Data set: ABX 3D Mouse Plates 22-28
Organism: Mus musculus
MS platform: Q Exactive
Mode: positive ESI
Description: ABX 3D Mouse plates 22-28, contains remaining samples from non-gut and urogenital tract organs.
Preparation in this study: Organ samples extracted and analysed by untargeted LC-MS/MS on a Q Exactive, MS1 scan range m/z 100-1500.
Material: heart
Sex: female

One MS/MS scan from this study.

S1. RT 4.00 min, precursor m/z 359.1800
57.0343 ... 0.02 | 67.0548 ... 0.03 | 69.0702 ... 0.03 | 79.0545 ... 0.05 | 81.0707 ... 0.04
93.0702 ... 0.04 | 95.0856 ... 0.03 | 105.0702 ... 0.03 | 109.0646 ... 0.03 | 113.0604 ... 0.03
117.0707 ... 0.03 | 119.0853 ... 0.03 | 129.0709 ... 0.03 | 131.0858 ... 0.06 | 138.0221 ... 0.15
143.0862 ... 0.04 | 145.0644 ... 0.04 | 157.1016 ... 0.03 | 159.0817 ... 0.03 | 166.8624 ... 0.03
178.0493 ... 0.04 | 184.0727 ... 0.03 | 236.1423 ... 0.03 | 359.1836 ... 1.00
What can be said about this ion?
Fragments with one fitting formula: 157.1016 C12H13+, 143.0862 C11H11+, 131.0858 C10H11+, 119.0853 C9H11+, 117.0707 C9H9+, 113.0604 C6H9O2+, 105.0702 C8H9+, 95.0856 C7H11+, 93.0702 C7H9+, 81.0707 C6H9+, 79.0545 C6H7+, 69.0702 C5H9+, 67.0548 C5H7+, 57.0343 C3H5O+.
